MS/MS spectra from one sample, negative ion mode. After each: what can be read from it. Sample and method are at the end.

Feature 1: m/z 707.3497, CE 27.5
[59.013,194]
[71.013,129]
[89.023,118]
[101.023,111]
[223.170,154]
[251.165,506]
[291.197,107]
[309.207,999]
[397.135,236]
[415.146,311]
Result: Tentative composition C33H55O16-. Confidence 0.68.
Fragment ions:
251.165 = C15H23O3-
291.197 = C18H27O3-
309.207 = C18H29O4-
397.135 = C15H25O12-
415.146 = C15H27O13-

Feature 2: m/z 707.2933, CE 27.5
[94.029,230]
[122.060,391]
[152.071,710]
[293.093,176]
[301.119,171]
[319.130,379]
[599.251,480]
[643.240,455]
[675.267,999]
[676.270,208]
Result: C36H43N4O11-; most likely C36H44N4O11 as [M-H]-. No structure assigned. Confidence 0.76.
Fragment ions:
122.060 = C5H6N4-•
152.071 = C6H8N4O-•
293.093 = C17H13N2O3-
319.130 = C16H19N2O5-
599.251 = C32H39O11-

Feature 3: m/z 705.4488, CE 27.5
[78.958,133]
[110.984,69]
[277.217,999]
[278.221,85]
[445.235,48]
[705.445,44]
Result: Likely CCC=CCC=CCC=CCCCCCCCC(=O)OCC(COP(=O)(O)OC)OC(=O)CCCCCCCC=CCC=CCC=CCC or a close isomer (C40H67O8P, [M-H]-). Class: Glycerophospholipids. Confidence 0.73.
Possible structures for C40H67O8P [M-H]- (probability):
CCC=CCC=CCC=CCCCCCCCC(=O)OCC(COP(=O)(O)OC)OC(=O)CCCCCCCC=CCC=CCC=CCC: 73%
CCC=CCC=CCC=CCC=CCCCCCCC(=O)OC(COC(=O)CCCCCCCC=CCC=CCCC)COP(=O)(O)OC: 4%
none of these: 23%
Fragment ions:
277.217 = C18H29O2-
705.445 = C40H66O8P- (precursor)

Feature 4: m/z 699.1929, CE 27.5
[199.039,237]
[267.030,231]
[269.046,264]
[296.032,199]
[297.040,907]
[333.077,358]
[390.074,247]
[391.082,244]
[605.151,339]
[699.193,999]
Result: C34H35O16-; most likely C34H36O16 as [M-H]-. No structure assigned.

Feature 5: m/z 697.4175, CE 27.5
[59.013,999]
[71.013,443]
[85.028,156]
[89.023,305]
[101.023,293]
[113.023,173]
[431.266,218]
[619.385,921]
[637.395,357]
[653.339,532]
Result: The ion is C37H61O12-.

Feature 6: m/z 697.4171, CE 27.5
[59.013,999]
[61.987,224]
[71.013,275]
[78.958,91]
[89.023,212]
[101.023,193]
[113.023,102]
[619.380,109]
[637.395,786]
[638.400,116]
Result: The ion is C37H61O12-.

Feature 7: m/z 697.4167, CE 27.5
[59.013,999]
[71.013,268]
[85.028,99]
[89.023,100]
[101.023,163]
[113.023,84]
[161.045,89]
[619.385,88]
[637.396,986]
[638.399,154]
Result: The ion is C37H61O12-.

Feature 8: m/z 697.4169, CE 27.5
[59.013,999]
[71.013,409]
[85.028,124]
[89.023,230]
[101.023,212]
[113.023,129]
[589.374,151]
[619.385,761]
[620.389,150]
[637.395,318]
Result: The ion is C37H61O12-.

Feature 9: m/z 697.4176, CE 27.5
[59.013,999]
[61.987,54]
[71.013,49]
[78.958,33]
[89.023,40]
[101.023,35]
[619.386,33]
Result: The ion is C37H61O12-.

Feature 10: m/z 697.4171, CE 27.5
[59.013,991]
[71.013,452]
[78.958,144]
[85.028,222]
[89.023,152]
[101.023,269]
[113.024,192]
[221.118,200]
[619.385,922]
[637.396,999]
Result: The ion is C37H61O12-.

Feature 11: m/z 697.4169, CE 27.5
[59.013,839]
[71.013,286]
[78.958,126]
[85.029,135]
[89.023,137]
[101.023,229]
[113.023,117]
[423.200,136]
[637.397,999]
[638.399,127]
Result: The ion is C37H61O12-.

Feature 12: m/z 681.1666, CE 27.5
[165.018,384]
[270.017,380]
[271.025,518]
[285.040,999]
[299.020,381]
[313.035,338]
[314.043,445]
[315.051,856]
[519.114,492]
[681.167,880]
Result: C30H33O18-; most likely C30H34O18 as [M-H]-. No structure assigned.

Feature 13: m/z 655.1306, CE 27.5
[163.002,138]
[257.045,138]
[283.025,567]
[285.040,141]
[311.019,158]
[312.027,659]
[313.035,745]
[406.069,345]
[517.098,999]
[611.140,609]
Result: C31H27O16-; most likely C31H28O16 as [M-H]-. No structure assigned.

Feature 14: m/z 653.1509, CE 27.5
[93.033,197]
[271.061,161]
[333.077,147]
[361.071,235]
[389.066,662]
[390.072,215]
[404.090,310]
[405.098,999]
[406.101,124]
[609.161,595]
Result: C32H29O15-; most likely C32H30O15 as [M-H]-. No structure assigned.

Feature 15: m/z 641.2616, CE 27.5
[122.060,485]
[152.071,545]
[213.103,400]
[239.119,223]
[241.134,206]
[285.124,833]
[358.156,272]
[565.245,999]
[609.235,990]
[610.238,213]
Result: The ion is C35H37N4O8-.

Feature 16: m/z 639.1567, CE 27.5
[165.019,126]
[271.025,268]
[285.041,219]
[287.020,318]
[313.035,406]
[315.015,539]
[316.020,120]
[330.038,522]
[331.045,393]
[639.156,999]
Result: Likely laricitrin 3-O-rutinoside, COc1cc(-c2oc3cc(O)cc(O)c3c(=O)c2OC2OC(COC3OC(C)C(O)C(O)C3O)C(O)C(O)C2O)cc(O)c1O or a close isomer (C28H32O17, [M-H]-).

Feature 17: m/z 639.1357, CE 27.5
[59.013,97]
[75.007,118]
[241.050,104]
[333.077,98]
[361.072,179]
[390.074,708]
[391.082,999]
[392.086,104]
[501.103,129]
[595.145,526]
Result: The ion is C31H27O15-.

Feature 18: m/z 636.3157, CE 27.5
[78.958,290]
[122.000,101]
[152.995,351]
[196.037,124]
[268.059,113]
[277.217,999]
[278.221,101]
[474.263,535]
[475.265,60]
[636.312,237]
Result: Likely Hexosyl LPE 18:3, CCC=CCC=CCC=CCCCCCCCC(=O)OC(CO)COP(=O)(O)OCCNC1OC(CO)C(O)C(O)C1O or a close isomer (C29H52NO12P, [M-H]-). Confidence 0.77.
Possible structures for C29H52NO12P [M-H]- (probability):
Hexosyl LPE 18:3, CCC=CCC=CCC=CCCCCCCCC(=O)OC(CO)COP(=O)(O)OCCNC1OC(CO)C(O)C(O)C1O: 21%
CCC=CCC=CCC=CCCCCCCCC(=O)OCC(O)COP(=O)(O)OCCNCC1(O)OCC(O)C(O)C1O (in silico): 3%
none of these: 76%
Fragment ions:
196.037 = C9H8O5-•
268.059 = C8H15NO7P-
277.217 = C18H29O2-
474.263 = C23H41NO7P-
636.312 = C29H51NO12P- (precursor)

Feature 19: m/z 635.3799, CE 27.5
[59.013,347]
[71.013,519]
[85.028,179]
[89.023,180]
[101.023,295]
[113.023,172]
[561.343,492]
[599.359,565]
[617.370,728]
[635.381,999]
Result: The ion is C35H55O10-.

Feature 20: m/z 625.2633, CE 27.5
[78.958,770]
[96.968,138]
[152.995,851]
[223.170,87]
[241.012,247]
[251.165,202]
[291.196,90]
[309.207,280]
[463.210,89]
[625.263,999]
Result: C27H46O14P-; most likely C27H47O14P as [M-H]-. No structure assigned.

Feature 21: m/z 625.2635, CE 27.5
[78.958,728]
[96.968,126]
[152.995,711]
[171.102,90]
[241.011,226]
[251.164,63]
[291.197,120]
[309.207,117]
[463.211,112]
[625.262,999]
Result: C27H46O14P-; most likely C27H47O14P as [M-H]-. No structure assigned.

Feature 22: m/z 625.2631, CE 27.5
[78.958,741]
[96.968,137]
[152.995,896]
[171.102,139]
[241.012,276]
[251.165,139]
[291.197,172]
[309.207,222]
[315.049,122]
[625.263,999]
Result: C27H46O14P-; most likely C27H47O14P as [M-H]-. No structure assigned.

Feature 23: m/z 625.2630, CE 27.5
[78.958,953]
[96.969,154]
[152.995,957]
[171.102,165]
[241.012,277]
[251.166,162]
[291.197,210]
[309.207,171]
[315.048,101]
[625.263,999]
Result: C27H46O14P-; most likely C27H47O14P as [M-H]-. No structure assigned.

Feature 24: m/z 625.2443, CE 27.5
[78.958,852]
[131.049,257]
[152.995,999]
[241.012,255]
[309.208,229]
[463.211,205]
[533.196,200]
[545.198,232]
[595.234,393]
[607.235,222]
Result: Mass differences fit H2O to 607.235. No formula scored well. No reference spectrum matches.

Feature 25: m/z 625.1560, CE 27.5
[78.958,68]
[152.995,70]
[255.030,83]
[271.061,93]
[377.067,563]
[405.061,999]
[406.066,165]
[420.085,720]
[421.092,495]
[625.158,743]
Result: C31H29O14-; most likely C31H30O14 as [M-H]-. No structure assigned.

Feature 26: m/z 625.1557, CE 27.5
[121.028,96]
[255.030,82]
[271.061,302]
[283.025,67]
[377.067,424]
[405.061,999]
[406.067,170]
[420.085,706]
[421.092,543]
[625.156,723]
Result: C31H29O14-; most likely C31H30O14 as [M-H]-. No structure assigned.

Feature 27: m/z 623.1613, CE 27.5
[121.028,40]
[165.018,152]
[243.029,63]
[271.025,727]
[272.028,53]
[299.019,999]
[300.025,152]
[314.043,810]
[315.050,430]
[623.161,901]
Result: The ion is C28H31O16-.

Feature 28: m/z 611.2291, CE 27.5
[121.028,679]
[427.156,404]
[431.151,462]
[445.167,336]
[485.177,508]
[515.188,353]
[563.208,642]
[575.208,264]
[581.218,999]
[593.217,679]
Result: Mass differences fit 2 H2O to 575.208. No formula scored well. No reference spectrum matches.

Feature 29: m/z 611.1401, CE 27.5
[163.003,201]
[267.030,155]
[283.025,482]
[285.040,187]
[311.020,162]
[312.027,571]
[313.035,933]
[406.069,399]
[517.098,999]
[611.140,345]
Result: C30H27O14-; most likely C30H28O14 as [M-H]-. No structure assigned.

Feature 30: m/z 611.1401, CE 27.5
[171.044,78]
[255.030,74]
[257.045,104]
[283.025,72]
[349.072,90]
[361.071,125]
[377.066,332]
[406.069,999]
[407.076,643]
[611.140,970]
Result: C30H27O14-; most likely C30H28O14 as [M-H]-. No structure assigned.

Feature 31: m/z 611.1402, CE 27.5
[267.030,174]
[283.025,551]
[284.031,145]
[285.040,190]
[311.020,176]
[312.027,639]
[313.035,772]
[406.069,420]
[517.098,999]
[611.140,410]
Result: C30H27O14-; most likely C30H28O14 as [M-H]-. No structure assigned.

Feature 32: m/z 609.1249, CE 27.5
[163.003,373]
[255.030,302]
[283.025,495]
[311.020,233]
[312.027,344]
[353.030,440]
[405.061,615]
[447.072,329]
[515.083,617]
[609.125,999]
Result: C30H25O14-; most likely C30H26O14 as [M-H]-. No structure assigned.

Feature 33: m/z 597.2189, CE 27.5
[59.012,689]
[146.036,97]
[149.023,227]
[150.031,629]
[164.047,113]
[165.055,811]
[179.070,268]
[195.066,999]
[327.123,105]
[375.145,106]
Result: Fragments with one fitting formula: 164.047 C7H6N3O2-, 150.031 C6H4N3O2-. No formula scored well. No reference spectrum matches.

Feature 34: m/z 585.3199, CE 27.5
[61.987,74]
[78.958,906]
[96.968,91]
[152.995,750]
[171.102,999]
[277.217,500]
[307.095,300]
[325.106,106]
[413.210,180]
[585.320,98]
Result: The ion is C30H50O9P-.

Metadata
Organism listed for the study: Cucurbita moschata
Mass spectrometer: Q Exactive
Dataset: Reference metabolome of Cucurbita moschata, several tissues, redundant spectra removed
